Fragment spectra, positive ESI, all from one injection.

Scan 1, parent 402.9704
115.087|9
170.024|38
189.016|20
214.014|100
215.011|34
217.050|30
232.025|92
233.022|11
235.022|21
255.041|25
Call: By mass alone: 115.087 C5H11N2O+. RT = 726 s

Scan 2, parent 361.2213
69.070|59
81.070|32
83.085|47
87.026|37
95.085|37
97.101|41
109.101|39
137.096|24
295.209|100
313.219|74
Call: Losses from the precursor: CH4S to 313.219. By mass alone: 137.096 C9H13O+, 109.101 C8H13+, 97.101 C7H13+, 95.085 C7H11+, 83.085 C6H11+, 81.070 C6H9+, 69.070 C5H9+. Formula candidates: C19H37O2S2+, score 0.30. RT = 485 s

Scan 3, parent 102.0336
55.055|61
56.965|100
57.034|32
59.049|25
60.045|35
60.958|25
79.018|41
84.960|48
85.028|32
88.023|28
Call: No confident match or formula. RT = 894 s

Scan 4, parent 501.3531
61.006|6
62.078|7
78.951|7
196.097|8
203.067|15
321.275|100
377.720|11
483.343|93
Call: Likely formula C29H50O5 ([M+Na]+, ion C29H50NaO5+). Class: Prenol lipids. Estimated probability 0.84. RT = 547 s.
Peak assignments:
203.067 C10H12NaO3+
321.275 C19H38NaO2+ (loss of C10H12O3)
483.343 C29H48NaO4+ (loss of H2O)

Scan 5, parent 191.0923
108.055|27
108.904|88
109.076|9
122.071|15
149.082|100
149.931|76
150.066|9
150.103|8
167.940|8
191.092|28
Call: The ion is C9H11N4O+. RT = 608 s

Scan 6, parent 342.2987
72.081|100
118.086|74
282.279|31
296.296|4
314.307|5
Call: Tentatively 2-(pentadecanoylamino)pentanoic acid, CCCCCCCCCCCCCCC(=O)NC(CCC)C(=O)O or a related isomer (C20H39NO3, [M+H]+). Class: Carboxylic acids and derivatives. Estimated probability 0.52. RT = 500 s.
Peak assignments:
72.081 C4H10N+
118.086 C5H12NO2+
282.279 C18H36NO+ (loss of C2H4O2)
296.296 C19H38NO+ (loss of CH2O2)
Candidates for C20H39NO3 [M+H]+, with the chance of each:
2-(pentadecanoylamino)pentanoic acid, CCCCCCCCCCCCCCC(=O)NC(CCC)C(=O)O 0.35
none of these 0.65

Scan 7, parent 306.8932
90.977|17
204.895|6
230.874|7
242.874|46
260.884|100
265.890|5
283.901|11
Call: Reads as inorganic or metal-containing ion. Estimated probability 0.80. RT = 719 s

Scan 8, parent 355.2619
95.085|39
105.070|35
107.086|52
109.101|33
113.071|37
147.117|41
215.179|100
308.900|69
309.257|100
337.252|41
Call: Tentatively 12-Ketolithocholic acid, CC(CCC(=O)O)C1CCC2C3CCC4CC(O)CCC4(C)C3CC(=O)C12C or a related isomer (C24H38O4, [M+H-2H2O]+). Estimated probability 0.59. RT = 487 s.
Peak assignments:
95.085 C7H11+
105.070 C8H9+
107.086 C8H11+
109.101 C8H13+
147.117 C11H15+
215.179 C16H23+ (loss of C8H12O2)
309.257 C23H33+ (loss of CH2O2)
337.252 C24H33O+ (loss of H2O)
Candidates, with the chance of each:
12-Ketolithocholic acid, CC(CCC(=O)O)C1CCC2C3CCC4CC(O)CCC4(C)C3CC(=O)C12C as [M+H-2H2O]+ 0.46
CC(C=CC(=O)O)C1CCC2C3CCC4CCCCC4(C)C3CC(=O)C12C as [M+H-H2O]+ 0.08
none of these 0.46

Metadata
Organism or sample type: Hyaena hyaena
Acquired on: Q Exactive
Method: LC-MS/MS, Q Exactive, DDA
Material: feces
Extract: 50% methanol
Project: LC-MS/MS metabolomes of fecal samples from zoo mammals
Tags: Feces
